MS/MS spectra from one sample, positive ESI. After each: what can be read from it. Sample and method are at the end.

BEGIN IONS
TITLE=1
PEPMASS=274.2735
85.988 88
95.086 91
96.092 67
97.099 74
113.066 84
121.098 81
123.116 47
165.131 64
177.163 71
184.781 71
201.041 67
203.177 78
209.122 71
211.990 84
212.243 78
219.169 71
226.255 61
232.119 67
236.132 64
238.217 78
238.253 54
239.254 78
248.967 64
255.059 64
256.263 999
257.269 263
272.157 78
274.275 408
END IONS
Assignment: C16H36NO2+; most likely C16H35NO2 as [M+H]+. No structure assigned. Elutes at 295 s.
Peak formulas, by exact mass: 274.275 C16H36NO2+ (precursor); 256.263 C16H34NO+ loss of H2O; 238.253 C16H32N+ loss of 2 H2O; 123.116 C9H15+; 97.099 C7H13+; 95.086 C7H11+

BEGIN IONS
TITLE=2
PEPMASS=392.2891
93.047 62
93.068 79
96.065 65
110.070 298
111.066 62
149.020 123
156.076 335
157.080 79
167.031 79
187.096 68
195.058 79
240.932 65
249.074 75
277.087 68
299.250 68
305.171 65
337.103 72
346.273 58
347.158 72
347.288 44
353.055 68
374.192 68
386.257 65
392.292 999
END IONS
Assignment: C22H38N3O3+; most likely C22H37N3O3 as [M+H]+. No structure assigned. This scan alone may not settle the call. Elutes at 307 s.
Peak formulas, by exact mass: 392.292 C22H38N3O3+ (precursor); 299.250 C20H31N2+ loss of C2H7NO3; 156.076 C6H10N3O2+; 110.070 C5H8N3+; 93.068 C7H9+

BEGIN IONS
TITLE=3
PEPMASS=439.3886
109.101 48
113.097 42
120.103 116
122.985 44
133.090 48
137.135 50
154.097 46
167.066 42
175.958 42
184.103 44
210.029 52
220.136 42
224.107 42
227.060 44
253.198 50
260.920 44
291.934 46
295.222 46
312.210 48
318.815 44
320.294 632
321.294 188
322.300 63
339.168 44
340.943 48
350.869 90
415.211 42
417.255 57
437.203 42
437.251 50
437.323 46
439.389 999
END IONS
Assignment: Likely CCCCCC=CCC=CCCCCCCCC(=O)NCCC[N+](C)(C)CC(O)CO or a close isomer (C26H51N2O3, [M]+). Likely class: Fatty Acyls. This scan alone may not settle the call. Elutes at 318 s.
Candidates for C26H51N2O3 [M]+, with the chance of each: CCCCCC=CCC=CCCCCCCCC(=O)NCCC[N+](C)(C)CC(O)CO (0.70); something else (0.30)
Peak formulas, by exact mass: 439.389 C26H51N2O3+ (precursor); 320.294 C21H38NO+; 295.222 C18H31O3+; 120.103 C5H14NO2+; 109.101 C8H13+

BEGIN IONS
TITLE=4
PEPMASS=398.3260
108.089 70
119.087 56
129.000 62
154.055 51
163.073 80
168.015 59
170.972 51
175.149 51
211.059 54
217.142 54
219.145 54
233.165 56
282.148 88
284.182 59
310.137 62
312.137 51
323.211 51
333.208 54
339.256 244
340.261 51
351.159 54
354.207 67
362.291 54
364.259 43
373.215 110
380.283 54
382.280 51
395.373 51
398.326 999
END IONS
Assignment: Tentative composition C23H44NO4+. This scan alone may not settle the call. Elutes at 337 s.

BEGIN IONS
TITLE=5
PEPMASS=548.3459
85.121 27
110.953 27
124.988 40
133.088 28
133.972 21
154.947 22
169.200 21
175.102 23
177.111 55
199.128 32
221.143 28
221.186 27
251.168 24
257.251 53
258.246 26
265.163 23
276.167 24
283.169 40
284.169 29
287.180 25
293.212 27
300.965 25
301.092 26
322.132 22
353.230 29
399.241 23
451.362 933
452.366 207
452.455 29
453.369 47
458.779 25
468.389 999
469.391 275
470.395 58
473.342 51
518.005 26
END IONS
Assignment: Tentative composition C24H54NO10S+. Elutes at 394 s.

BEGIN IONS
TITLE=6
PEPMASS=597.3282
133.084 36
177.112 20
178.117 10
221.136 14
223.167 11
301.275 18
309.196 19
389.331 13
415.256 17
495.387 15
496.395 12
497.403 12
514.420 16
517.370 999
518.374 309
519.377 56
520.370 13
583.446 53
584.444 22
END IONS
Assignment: Likely CCCCCCCCCCCCOCCOCCOCCOCCOCCOCCOCCOS(=O)(=O)O or a close isomer (C26H54O11S, [M+Na]+). Elutes at 396 s.
Candidates for C26H54O11S [M+Na]+, with the chance of each: CCCCCCCCCCCCOCCOCCOCCOCCOCCOCCOCCOS(=O)(=O)O (0.71); something else (0.29)
Peak formulas, by exact mass: 517.370 C26H54NaO8+ loss of SO3

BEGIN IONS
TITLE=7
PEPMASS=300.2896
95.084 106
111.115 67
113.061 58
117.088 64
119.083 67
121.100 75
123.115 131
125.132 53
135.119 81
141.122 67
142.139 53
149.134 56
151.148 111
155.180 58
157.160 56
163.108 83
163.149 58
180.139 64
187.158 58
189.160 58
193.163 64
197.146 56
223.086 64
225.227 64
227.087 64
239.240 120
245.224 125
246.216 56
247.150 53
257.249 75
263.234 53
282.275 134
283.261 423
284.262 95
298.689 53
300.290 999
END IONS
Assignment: Composition C18H38NO2+; not identified further. Elutes at 405 s.

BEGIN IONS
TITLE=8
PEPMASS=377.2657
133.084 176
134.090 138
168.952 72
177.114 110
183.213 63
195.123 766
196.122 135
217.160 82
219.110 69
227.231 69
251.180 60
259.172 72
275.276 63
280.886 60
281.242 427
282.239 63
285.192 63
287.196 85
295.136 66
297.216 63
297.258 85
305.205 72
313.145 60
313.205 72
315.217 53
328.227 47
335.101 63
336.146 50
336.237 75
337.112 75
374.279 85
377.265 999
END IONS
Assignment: Composition C21H38NaO4+; not identified further. This ion alone may not settle the call. Elutes at 415 s.

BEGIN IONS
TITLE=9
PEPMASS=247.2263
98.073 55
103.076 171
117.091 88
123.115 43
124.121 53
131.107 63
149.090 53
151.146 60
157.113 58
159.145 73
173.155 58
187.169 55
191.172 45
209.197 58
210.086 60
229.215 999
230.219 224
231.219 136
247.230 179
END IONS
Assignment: Tentative composition C14H31O3+. Elutes at 418 s.
Peak formulas, by exact mass: 229.215 C14H29O2+ loss of H2O; 187.169 C11H23O2+ loss of C3H8O; 173.155 C10H21O2+ loss of C4H10O; 151.146 C11H19+ loss of C3H12O3; 131.107 C7H15O2+; 123.115 C9H15+; 117.091 C6H13O2+; 103.076 C5H11O2+

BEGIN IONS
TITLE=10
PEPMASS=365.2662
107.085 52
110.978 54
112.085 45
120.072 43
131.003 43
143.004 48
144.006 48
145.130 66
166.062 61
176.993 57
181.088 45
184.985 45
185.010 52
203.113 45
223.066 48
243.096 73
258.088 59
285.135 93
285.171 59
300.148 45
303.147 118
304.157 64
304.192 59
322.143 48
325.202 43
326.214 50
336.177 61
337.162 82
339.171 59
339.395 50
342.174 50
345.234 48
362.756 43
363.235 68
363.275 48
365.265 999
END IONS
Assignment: Composition C20H38NaO4+; not identified further. This ion alone may not settle the call. Elutes at 421 s.

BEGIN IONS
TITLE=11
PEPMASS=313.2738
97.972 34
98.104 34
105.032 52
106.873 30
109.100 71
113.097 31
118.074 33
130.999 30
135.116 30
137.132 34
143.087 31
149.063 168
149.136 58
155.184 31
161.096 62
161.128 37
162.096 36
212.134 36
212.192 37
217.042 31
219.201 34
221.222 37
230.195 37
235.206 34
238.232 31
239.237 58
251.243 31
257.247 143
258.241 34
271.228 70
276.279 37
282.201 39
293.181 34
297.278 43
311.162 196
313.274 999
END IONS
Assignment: Tentative composition C19H37O3+. This ion alone may not settle the call. Elutes at 433 s.

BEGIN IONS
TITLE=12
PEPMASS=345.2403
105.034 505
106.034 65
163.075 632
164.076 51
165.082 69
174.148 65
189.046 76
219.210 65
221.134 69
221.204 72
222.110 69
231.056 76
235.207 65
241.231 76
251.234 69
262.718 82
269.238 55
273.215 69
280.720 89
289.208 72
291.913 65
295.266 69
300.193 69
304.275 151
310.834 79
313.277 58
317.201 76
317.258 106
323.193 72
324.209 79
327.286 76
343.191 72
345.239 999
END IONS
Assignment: Tentative composition C20H34NaO3+. This ion alone may not settle the call. Elutes at 435 s.

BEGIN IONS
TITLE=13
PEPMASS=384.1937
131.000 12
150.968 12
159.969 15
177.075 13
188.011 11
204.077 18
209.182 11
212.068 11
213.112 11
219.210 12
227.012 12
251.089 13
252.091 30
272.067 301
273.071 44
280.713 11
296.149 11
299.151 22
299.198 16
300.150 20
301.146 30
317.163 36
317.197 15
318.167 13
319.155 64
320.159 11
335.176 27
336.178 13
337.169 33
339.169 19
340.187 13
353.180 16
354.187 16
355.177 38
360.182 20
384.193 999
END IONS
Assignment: Tentatively Octocrylene, CCCCC(CC)COC(=O)C(C#N)=C(c1ccccc1)c1ccccc1 (C24H27NO2, [M+Na]+). This ion alone may not settle the call. Elutes at 439 s.
Peak formulas, by exact mass: 384.193 C24H27NNaO2+ (precursor); 339.169 C23H24NaO+ loss of CH3NO; 272.067 C16H11NNaO2+

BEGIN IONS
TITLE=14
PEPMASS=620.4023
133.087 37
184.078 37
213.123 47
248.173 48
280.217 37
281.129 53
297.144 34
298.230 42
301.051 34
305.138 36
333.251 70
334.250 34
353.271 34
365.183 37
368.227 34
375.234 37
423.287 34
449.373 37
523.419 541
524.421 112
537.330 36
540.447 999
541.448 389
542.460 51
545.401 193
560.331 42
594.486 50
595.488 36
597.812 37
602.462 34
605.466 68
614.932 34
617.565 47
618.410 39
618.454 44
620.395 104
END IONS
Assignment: Tentative composition C28H62NO11S+. This ion alone may not settle the call. Elutes at 459 s.

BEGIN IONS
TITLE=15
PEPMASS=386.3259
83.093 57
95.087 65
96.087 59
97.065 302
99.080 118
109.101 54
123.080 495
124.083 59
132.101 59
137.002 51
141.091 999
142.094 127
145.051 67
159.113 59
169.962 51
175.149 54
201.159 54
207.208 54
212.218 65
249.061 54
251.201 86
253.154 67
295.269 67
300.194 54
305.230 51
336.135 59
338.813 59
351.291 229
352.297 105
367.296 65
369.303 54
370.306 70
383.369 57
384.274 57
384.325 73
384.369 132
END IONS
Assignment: Tentative composition C22H44NO4+. Elutes at 468 s.
Peak formulas, by exact mass: 351.291 C22H39O3+ loss of H2O + NH3; 207.208 C15H27+; 141.091 C8H13O2+; 132.101 C6H14NO2+; 123.080 C8H11O+; 109.101 C8H13+; 99.080 C6H11O+; 97.065 C6H9O+

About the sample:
Species: Homo sapiens
Mass spectrometer: maXis
Preparation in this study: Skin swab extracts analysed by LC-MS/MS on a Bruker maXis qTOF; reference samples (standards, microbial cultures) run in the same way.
Material: skin swab
Title: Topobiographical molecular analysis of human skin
